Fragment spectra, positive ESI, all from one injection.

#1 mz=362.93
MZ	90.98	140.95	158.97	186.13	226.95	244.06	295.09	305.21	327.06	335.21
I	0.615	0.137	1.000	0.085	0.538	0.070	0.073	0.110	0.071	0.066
Reads as inorganic or metal-containing ion. Estimated probability 0.80. Retention 7.1 min.

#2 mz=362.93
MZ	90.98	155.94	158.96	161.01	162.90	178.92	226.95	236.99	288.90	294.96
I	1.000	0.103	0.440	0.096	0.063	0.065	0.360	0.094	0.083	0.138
Probably not a sample metabolite as such: salt cluster ion, C2H9O10SNa6+. Estimated probability 0.97. Retention 6.9 min.

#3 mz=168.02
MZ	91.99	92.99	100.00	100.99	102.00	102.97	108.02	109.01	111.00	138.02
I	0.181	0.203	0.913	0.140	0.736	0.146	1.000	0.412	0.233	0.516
Probably not a sample metabolite as such: magnesium adduct ion, MgC5H8N2OS+. Estimated probability 0.67. Retention 4.0 min.

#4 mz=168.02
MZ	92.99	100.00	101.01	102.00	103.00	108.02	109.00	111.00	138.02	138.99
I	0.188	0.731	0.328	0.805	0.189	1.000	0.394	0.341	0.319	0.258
Probably not a sample metabolite as such: magnesium adduct ion, MgC5H8N2OS+. Estimated probability 0.67. Retention 4.0 min.

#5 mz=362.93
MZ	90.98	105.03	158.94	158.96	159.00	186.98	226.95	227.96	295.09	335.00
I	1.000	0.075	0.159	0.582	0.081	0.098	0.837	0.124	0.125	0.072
Reads as inorganic or metal-containing ion. Estimated probability 0.80. Retention 7.1 min.

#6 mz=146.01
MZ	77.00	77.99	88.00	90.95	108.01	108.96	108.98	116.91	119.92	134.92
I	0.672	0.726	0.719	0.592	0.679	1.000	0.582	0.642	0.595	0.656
Reads as inorganic or metal-containing ion. A better scan would help confirm this. Estimated probability 0.57. Retention 4.0 min.

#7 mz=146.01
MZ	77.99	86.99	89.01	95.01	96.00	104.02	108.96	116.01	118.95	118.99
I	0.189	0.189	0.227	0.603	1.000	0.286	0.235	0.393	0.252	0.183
Reads as inorganic or metal-containing ion. A better scan would help confirm this. Estimated probability 0.69. Retention 3.8 min.

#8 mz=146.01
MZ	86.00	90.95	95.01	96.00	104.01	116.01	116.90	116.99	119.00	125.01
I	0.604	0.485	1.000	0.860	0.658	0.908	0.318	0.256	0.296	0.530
Reads as inorganic or metal-containing ion. A better scan would help confirm this. Estimated probability 0.69. Retention 3.8 min.

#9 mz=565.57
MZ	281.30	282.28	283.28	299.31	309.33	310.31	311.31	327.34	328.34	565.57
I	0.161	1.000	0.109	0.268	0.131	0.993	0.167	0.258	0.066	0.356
[M+H]+ of C36H72N2O2; probably N-[2-(hexadecanoylamino)ethyl]octadecanamide, CCCCCCCCCCCCCCCCCC(=O)NCCNC(=O)CCCCCCCCCCCCCCC or a near isomer. Likely class: Fatty Acyls. Estimated probability 0.73. Retention 5.6 min.
Chance of each structure for C36H72N2O2 [M+H]+: N-[2-(hexadecanoylamino)ethyl]octadecanamide, CCCCCCCCCCCCCCCCCC(=O)NCCNC(=O)CCCCCCCCCCCCCCC 0.73; something else 0.27

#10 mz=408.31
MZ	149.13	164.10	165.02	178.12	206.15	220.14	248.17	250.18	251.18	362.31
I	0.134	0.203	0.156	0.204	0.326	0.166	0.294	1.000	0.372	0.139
Tentative composition C24H42NO4+. Estimated probability 0.68. Retention 4.8 min.

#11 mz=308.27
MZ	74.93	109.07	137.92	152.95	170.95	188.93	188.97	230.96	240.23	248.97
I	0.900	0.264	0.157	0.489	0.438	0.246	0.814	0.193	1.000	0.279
Tentative composition C18H34N3O+. A better scan would help confirm this. Retention 4.0 min.

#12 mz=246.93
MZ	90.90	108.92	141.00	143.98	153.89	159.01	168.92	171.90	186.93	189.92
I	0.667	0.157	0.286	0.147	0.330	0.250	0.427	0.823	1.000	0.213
Reads as inorganic or metal-containing ion. Estimated probability 0.80. Retention 4.0 min.

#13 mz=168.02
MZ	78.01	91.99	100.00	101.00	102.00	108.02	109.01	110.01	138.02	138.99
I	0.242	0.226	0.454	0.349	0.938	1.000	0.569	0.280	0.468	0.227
Probably not a sample metabolite as such: magnesium adduct ion, MgC5H8N2OS+. Estimated probability 0.67. Retention 3.9 min.

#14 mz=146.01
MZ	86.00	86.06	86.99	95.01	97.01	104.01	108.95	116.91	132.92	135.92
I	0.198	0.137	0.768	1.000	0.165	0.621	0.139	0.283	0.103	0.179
Reads as inorganic or metal-containing ion. A better scan would help confirm this. Estimated probability 0.55. Retention 4.0 min.

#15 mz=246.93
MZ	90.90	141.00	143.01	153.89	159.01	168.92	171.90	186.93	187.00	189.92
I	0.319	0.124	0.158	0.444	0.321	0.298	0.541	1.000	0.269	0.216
Reads as inorganic or metal-containing ion. A better scan would help confirm this. Estimated probability 0.75. Retention 3.9 min.

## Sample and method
MS platform: Maxis II HD Bruker q-TOF
Run type: standard
Project: NIH NPAC ACONN Natural Products 2179 Standards analyzed by untargeted LC-MS/MS in positive ion mode part 2
